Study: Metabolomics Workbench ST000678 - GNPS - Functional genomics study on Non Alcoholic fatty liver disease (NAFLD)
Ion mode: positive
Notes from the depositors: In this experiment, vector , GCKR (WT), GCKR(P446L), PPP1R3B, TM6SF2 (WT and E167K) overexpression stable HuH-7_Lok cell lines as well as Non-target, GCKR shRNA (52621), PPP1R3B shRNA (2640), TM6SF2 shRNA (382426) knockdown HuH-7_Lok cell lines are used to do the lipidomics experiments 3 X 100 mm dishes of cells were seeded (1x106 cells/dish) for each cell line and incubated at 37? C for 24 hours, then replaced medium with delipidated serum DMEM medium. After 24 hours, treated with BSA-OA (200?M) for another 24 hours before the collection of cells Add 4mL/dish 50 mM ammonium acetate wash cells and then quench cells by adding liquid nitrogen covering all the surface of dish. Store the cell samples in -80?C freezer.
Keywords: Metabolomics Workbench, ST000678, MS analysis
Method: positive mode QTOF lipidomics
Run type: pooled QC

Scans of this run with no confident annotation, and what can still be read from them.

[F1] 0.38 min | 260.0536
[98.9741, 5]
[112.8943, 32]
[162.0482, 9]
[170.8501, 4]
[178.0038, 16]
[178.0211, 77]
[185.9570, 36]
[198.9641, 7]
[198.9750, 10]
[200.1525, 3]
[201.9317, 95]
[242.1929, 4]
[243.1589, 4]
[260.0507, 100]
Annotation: Likely inorganic or metal-containing ion. Estimated probability 0.80.

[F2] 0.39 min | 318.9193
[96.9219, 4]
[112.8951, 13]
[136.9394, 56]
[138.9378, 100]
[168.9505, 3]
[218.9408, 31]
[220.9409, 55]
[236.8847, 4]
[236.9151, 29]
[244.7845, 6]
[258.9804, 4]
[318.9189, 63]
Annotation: Likely inorganic or metal-containing ion. Estimated probability 0.80.

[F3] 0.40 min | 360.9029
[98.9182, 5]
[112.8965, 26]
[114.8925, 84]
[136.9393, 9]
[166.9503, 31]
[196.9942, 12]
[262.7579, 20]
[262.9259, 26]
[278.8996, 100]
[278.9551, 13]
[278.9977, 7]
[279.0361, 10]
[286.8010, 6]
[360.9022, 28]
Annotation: Likely inorganic or metal-containing ion. Estimated probability 0.80.

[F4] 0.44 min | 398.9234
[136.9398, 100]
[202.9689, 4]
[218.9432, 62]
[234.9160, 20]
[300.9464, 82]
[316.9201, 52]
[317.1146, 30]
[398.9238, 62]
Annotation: Likely inorganic or metal-containing ion. Estimated probability 0.80.

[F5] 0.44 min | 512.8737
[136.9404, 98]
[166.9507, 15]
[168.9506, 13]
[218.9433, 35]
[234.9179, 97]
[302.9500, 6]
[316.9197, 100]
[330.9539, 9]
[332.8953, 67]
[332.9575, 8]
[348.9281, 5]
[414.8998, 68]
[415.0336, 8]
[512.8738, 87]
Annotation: Likely inorganic or metal-containing ion. Estimated probability 0.80.

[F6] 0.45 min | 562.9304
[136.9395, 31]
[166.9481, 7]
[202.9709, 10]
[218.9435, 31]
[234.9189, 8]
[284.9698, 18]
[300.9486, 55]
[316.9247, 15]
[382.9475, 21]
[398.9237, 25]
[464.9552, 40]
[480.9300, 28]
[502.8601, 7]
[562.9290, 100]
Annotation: Likely inorganic or metal-containing ion. Estimated probability 0.80.

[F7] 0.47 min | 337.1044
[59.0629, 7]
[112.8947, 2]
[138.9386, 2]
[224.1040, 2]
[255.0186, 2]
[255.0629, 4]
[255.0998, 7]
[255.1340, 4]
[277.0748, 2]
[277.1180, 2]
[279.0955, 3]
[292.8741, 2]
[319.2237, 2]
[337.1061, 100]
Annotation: Ion formula probably C18H18NaO5+.

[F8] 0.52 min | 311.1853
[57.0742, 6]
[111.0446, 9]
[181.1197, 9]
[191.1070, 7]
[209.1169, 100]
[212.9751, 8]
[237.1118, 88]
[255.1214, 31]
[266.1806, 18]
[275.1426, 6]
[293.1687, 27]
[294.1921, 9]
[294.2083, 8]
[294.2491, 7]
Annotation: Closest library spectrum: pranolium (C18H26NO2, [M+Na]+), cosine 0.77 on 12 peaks; too weak to name it. Tentative formulas, best first: C17H27O5+, score 0.63. If right, neutral C17H26O5, [M+H]+. If C17H27O5+: fragment formulas: 255.1214 C13H19O5+, 237.1118 C13H17O4+, 209.1169 C12H17O3+, 191.1070 C12H15O2+, 111.0446 C6H7O2+. Precursor loses C4H8 to 255.1214.

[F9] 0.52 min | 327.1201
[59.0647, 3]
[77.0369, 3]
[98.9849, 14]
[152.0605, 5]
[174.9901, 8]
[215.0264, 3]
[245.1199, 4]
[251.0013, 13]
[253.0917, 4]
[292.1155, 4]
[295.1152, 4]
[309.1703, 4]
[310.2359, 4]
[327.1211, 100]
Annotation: No annotation.

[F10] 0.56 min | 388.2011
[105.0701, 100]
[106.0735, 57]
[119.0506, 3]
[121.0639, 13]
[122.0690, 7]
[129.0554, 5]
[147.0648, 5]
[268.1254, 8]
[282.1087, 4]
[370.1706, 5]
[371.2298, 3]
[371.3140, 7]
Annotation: Low-mass fragments fit 129.0554 C6H9O3+, 105.0701 C8H9+.

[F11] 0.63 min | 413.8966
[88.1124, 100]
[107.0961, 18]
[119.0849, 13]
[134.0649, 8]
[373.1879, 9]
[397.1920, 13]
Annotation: Low-mass fragments fit 119.0849 C9H11+, 88.1124 C5H14N+.

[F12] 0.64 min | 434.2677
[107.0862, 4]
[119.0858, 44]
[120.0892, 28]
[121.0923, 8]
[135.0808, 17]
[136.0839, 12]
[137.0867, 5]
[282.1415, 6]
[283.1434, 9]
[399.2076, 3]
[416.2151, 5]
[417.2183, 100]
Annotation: Low-mass fragments fit 135.0808 C9H11O+, 119.0858 C9H11+.

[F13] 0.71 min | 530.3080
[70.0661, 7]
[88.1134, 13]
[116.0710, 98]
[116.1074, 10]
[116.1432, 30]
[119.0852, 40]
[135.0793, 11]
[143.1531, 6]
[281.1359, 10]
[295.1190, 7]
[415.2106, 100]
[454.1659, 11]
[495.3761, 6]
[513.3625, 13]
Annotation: Tentative formulas, best first: C25H44N3O9+, score 0.29. Low-mass fragments fit 119.0852 C9H11+, 116.1432 C7H18N+, 116.1074 C6H14NO+, 116.0710 C5H10NO2+.

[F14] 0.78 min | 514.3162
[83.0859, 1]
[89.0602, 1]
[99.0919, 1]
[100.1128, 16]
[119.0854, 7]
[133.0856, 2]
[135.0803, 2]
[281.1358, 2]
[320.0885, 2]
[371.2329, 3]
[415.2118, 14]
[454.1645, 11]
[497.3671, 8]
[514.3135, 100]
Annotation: Low-mass fragments fit 119.0854 C9H11+, 100.1128 C6H14N+, 99.0919 C5H11N2+, 89.0602 C4H9O2+, 83.0859 C6H11+.

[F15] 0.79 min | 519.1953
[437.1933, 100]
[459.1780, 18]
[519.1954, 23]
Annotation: Tentative formulas, best first: C23H32N2NaO10+, score 0.17.

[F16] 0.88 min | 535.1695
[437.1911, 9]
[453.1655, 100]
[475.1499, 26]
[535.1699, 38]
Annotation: Tentative formulas, best first: C25H33ClNaO9+, score 0.11. Precursor loses C2H4O2 to 475.1499.

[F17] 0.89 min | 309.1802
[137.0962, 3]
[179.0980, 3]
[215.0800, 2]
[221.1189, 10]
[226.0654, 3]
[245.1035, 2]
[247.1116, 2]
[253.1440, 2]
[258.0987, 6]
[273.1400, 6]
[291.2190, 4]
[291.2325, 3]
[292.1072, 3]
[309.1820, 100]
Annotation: Low-mass fragments fit 137.0962 C9H13O+.

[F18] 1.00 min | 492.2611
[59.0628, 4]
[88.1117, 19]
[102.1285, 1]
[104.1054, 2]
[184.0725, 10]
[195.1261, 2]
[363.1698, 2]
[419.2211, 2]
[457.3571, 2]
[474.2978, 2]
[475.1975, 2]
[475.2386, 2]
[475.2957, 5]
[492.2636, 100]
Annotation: Low-mass fragments fit 102.1285 C6H16N+, 88.1117 C5H14N+.

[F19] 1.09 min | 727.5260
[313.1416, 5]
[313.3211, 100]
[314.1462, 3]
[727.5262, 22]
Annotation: Tentative formulas, best first: C43H71N2O7+, score 0.12.

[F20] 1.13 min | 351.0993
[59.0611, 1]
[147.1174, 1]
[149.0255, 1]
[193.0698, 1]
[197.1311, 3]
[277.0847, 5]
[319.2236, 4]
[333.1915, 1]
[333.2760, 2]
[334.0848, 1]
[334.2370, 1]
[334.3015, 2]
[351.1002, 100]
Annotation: Ion formula probably C19H20KO4+. This ion alone may not settle the call.

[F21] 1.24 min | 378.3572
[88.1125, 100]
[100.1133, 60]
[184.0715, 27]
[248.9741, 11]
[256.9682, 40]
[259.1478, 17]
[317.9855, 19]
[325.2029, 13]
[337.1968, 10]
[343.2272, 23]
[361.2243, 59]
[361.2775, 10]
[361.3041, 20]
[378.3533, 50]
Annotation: Low-mass fragments fit 88.1125 C5H14N+.

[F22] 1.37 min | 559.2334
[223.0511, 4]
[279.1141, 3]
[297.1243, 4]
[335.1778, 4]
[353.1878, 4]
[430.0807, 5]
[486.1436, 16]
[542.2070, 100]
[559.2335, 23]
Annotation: Tentative formulas, best first: C34H31N4O4+, score 0.38. Precursor loses NH3 to 542.2070.

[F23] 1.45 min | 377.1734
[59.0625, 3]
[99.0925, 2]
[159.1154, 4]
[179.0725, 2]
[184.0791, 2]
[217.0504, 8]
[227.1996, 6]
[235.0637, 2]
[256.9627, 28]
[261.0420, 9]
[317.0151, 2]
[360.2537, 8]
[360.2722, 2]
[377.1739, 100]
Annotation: Low-mass fragments fit 99.0925 C5H11N2+.

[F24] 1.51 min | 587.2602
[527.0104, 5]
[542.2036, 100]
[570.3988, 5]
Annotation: Tentative formulas, best first: C30H39N2O10+, score 0.08. Precursor loses C2H7N to 542.2036.

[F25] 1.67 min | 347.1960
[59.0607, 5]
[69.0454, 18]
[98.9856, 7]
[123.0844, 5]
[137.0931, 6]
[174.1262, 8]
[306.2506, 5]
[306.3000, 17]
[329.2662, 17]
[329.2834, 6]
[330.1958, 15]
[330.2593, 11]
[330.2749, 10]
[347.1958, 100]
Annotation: Low-mass fragments fit 69.0454 C3H5N2+, 59.0607 C2H7N2+.

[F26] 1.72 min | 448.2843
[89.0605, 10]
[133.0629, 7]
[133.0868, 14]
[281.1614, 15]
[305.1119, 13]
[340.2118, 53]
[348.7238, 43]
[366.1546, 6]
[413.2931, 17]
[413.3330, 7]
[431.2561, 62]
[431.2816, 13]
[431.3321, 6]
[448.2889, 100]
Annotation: Precursor loses NH3 to 431.2561. Low-mass fragments fit 89.0605 C4H9O2+.

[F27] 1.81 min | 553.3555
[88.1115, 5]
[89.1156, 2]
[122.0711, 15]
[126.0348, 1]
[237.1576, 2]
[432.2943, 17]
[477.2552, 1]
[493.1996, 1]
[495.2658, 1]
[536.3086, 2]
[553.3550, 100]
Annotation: Low-mass fragments fit 122.0711 C6H8N3+, 88.1115 C5H14N+.

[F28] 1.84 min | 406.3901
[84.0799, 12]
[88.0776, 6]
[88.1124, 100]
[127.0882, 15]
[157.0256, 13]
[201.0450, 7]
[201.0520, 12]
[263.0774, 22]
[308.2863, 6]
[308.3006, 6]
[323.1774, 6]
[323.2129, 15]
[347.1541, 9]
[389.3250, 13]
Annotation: Low-mass fragments fit 88.1124 C5H14N+, 84.0799 C5H10N+.

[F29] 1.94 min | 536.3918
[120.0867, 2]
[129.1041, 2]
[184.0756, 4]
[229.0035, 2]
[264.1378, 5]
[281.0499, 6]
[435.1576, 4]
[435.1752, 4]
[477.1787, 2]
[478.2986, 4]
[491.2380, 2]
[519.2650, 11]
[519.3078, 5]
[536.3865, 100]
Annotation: Unknown.
